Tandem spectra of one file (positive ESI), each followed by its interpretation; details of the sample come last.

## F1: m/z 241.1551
vs, 70-100%: [199.145 [C10H19N2O2+ loss of C2H2O]]
m, 10-30%: [140.108; 122.097 [C8H12N+]; 182.118; 181.134; 164.108 [C10H14NO+ loss of C2H7NO2]]
w, 0-10%: [223.145 [C12H19N2O2+ loss of H2O]; 123.081 [C8H11O+]; 112.076; 199.044; 152.071; 223.108; 111.092; 139.123; 142.087; 130.087; 209.093; 138.092; 196.098]
-> C12H21N2O3+; most likely C12H20N2O3 as [M+H]+. No structure assigned. Observed at 478 s.

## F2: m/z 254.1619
vs, 70-100%: [195.112 [C10H15N2O2+ loss of CH5N3]]
s, 30-70%: [194.129 [C10H16N3O+ loss of CH4N2O]; 237.134 [C11H17N4O2+ loss of NH3]]
w, 0-10%: [212.139; 220.108; 166.134]
-> Tentatively Verpacamide A, NC(N)=NCCCC1NC(=O)C2CCCN2C1=O or a related isomer (C11H19N5O2, [M+H]+). Likely class: Carboxylic acids and derivatives. Observed at 453 s.
Possible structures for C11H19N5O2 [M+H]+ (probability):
  Verpacamide A, NC(N)=NCCCC1NC(=O)C2CCCN2C1=O (0.59)
  not listed (0.41)

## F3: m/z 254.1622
vs, 70-100%: [194.129 [C10H16N3O+ loss of CH4N2O]; 195.113 [C10H15N2O2+ loss of CH5N3]]
s, 30-70%: [237.135 [C11H17N4O2+ loss of NH3]]
w, 0-10%: [220.109; 212.140 [C10H18N3O2+ loss of CH2N2]; 166.134; 141.103; 209.141; 185.104]
-> Tentatively Verpacamide A, NC(N)=NCCCC1NC(=O)C2CCCN2C1=O or a related isomer (C11H19N5O2, [M+H]+). Likely class: Carboxylic acids and derivatives. Observed at 445 s.
Possible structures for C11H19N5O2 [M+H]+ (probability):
  Verpacamide A, NC(N)=NCCCC1NC(=O)C2CCCN2C1=O (0.58)
  not listed (0.42)

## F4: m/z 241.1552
vs, 70-100%: [199.145 [C10H19N2O2+ loss of C2H2O]]
m, 10-30%: [122.097 [C8H12N+]; 140.107; 181.134; 182.118; 164.108 [C10H14NO+ loss of C2H7NO2]]
w, 0-10%: [223.145 [C12H19N2O2+ loss of H2O]; 152.071 [C8H10NO2+ loss of C4H11NO]; 123.081 [C8H11O+]; 112.076 [C6H10NO+]; 111.092; 139.123; 199.045; 223.109; 138.092; 142.086; 130.086; 209.130; 196.098]
-> C12H21N2O3+; most likely C12H20N2O3 as [M+H]+. No structure assigned. Observed at 484 s.

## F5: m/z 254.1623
vs, 70-100%: [194.129 [C10H16N3O+ loss of CH4N2O]; 195.113 [C10H15N2O2+ loss of CH5N3]]
s, 30-70%: [237.135 [C11H17N4O2+ loss of NH3]]
w, 0-10%: [220.108; 212.139 [C10H18N3O2+ loss of CH2N2]; 141.102; 166.134]
-> Tentatively Verpacamide A, NC(N)=NCCCC1NC(=O)C2CCCN2C1=O or a related isomer (C11H19N5O2, [M+H]+). Likely class: Carboxylic acids and derivatives. Observed at 443 s.
Possible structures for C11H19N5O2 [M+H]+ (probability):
  Verpacamide A, NC(N)=NCCCC1NC(=O)C2CCCN2C1=O (0.57)
  not listed (0.43)

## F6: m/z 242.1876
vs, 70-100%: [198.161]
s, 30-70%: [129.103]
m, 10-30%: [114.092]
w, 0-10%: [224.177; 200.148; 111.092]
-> Formula candidates: C12H24N3O2+ (score 0.55, explains 94%). The first would be C12H23N3O2 as [M+H]+. Assuming C12H24N3O2+: main product ions: 129.103 C6H13N2O+, 114.092 C6H12NO+. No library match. Observed at 462 s.

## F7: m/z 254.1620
vs, 70-100%: [195.114 [C10H15N2O2+ loss of CH5N3]]
s, 30-70%: [194.130 [C10H16N3O+ loss of CH4N2O]; 237.136 [C11H17N4O2+ loss of NH3]]
w, 0-10%: [212.140; 220.109; 166.135]
-> Tentatively Verpacamide A, NC(N)=NCCCC1NC(=O)C2CCCN2C1=O or a related isomer (C11H19N5O2, [M+H]+). Likely class: Carboxylic acids and derivatives. Observed at 461 s.
Possible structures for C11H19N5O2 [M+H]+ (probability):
  Verpacamide A, NC(N)=NCCCC1NC(=O)C2CCCN2C1=O (0.59)
  not listed (0.41)

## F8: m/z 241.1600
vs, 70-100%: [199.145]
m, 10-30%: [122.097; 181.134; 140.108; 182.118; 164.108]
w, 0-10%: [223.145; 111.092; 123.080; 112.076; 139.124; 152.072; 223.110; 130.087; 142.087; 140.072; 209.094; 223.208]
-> Formula: undetermined. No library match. Observed at 486 s.

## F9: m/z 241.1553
vs, 70-100%: [199.144 [C10H19N2O2+ loss of C2H2O]]
m, 10-30%: [140.107; 122.097 [C8H12N+]; 181.134; 182.118; 164.107 [C10H14NO+ loss of C2H7NO2]]
w, 0-10%: [223.144 [C12H19N2O2+ loss of H2O]; 123.081 [C8H11O+]; 152.071 [C8H10NO2+ loss of C4H11NO]; 112.076; 130.087; 196.097; 199.044; 139.123; 111.092; 223.109; 138.091; 209.129; 140.070]
-> C12H21N2O3+; most likely C12H20N2O3 as [M+H]+. No structure assigned. Observed at 477 s.

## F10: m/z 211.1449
vs, 70-100%: [179.118 [C10H15N2O+ loss of CH4O]; 135.092 [C8H11N2+ loss of C3H8O2]]
m, 10-30%: [211.144 [C11H19N2O2+ precursor]; 149.107 [C9H13N2+ loss of C2H6O2]; 136.100; 193.135]
w, 0-10%: [193.098; 183.149 [C10H19N2O+ loss of CO]; 112.939; 165.112; 137.107; 188.018; 146.046; 148.913; 127.076]
-> Best ion formula, uncertain: C11H19N2O2+. Observed at 464 s.

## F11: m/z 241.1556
vs, 70-100%: [199.145 [C10H19N2O2+ loss of C2H2O]]
m, 10-30%: [122.097 [C8H12N+]; 181.134; 140.107]
w, 0-10%: [182.118; 196.097 [C10H14NO3+ loss of C2H7N]; 164.107 [C10H14NO+ loss of C2H7NO2]; 223.145; 111.092; 112.076; 123.081; 128.107; 139.123; 144.103; 223.108]
-> C12H21N2O3+; most likely C12H20N2O3 as [M+H]+. No structure assigned. Observed at 470 s.

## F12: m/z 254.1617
vs, 70-100%: [195.114 [C10H15N2O2+ loss of CH5N3]]
s, 30-70%: [194.130 [C10H16N3O+ loss of CH4N2O]; 237.136 [C11H17N4O2+ loss of NH3]]
w, 0-10%: [212.140; 220.109; 166.135]
-> Tentatively Verpacamide A, NC(N)=NCCCC1NC(=O)C2CCCN2C1=O or a related isomer (C11H19N5O2, [M+H]+). Likely class: Carboxylic acids and derivatives. Observed at 460 s.
Possible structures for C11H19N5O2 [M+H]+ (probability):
  Verpacamide A, NC(N)=NCCCC1NC(=O)C2CCCN2C1=O (0.59)
  not listed (0.41)

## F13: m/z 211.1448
vs, 70-100%: [152.071 [C8H10NO2+ loss of C3H9N]]
s, 30-70%: [179.119 [C10H15N2O+ loss of CH4O]]
m, 10-30%: [135.092 [C8H11N2+ loss of C3H8O2]; 140.071 [C7H10NO2+ loss of C4H9N]; 149.108 [C9H13N2+ loss of C2H6O2]]
w, 0-10%: [193.134 [C11H17N2O+ loss of H2O]; 193.097; 211.145 [C11H19N2O2+ precursor]; 151.087 [C8H11N2O+ loss of C3H8O]; 136.100; 169.098; 134.061; 183.150]
-> Best ion formula, uncertain: C11H19N2O2+. Observed at 475 s.

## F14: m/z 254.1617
vs, 70-100%: [195.113 [C10H15N2O2+ loss of CH5N3]]
s, 30-70%: [194.129 [C10H16N3O+ loss of CH4N2O]; 237.135 [C11H17N4O2+ loss of NH3]]
w, 0-10%: [212.139 [C10H18N3O2+ loss of CH2N2]; 220.108; 166.134]
-> Tentatively Verpacamide A, NC(N)=NCCCC1NC(=O)C2CCCN2C1=O or a related isomer (C11H19N5O2, [M+H]+). Likely class: Carboxylic acids and derivatives. Observed at 459 s.
Possible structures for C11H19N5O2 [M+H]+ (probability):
  Verpacamide A, NC(N)=NCCCC1NC(=O)C2CCCN2C1=O (0.59)
  not listed (0.41)

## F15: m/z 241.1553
vs, 70-100%: [199.144 [C10H19N2O2+ loss of C2H2O]]
m, 10-30%: [122.096 [C8H12N+]; 140.107; 181.133; 182.118; 164.107 [C10H14NO+ loss of C2H7NO2]]
w, 0-10%: [223.144 [C12H19N2O2+ loss of H2O]; 152.070 [C8H10NO2+ loss of C4H11NO]; 123.080 [C8H11O+]; 196.097; 199.120; 112.076; 111.092; 223.111; 139.124; 209.130; 140.071; 130.087; 128.108; 156.998]
-> C12H21N2O3+; most likely C12H20N2O3 as [M+H]+. No structure assigned. Observed at 476 s.

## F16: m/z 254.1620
vs, 70-100%: [195.113 [C10H15N2O2+ loss of CH5N3]]
s, 30-70%: [194.129 [C10H16N3O+ loss of CH4N2O]; 237.135 [C11H17N4O2+ loss of NH3]]
w, 0-10%: [212.139; 220.108; 166.134]
-> Tentatively Verpacamide A, NC(N)=NCCCC1NC(=O)C2CCCN2C1=O or a related isomer (C11H19N5O2, [M+H]+). Likely class: Carboxylic acids and derivatives. Observed at 452 s.
Possible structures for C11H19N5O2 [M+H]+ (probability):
  Verpacamide A, NC(N)=NCCCC1NC(=O)C2CCCN2C1=O (0.59)
  not listed (0.41)

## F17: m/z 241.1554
vs, 70-100%: [199.144 [C10H19N2O2+ loss of C2H2O]]
m, 10-30%: [122.096 [C8H12N+]; 140.107; 181.134; 182.118; 164.107 [C10H14NO+ loss of C2H7NO2]]
w, 0-10%: [223.145 [C12H19N2O2+ loss of H2O]; 112.076; 152.071; 111.092; 123.081; 139.123; 130.086; 223.110]
-> C12H21N2O3+; most likely C12H20N2O3 as [M+H]+. No structure assigned. Observed at 485 s.

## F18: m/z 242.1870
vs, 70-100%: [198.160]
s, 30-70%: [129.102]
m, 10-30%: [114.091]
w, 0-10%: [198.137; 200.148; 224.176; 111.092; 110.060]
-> Formula candidates: C12H24N3O2+ (score 0.76, explains 94%). The first would be C12H23N3O2 as [M+H]+. Assuming C12H24N3O2+: main product ions: 198.160 C10H20N3O+, 129.102 C6H13N2O+, 114.091 C6H12NO+. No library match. Observed at 463 s.

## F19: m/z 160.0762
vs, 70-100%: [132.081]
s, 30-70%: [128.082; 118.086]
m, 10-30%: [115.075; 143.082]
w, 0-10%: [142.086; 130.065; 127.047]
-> Mass differences fit CO to 132.081. Small ions: 132.081 C9H10N+, 130.065 C9H8N+. Formula: undetermined. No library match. Observed at 490 s.

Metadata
Sample origin: Actinomycetes
Sample metadata: extract: dichloromethane/methanol
Study: T ISH SEVEN STRAIN MODELLING
Accession: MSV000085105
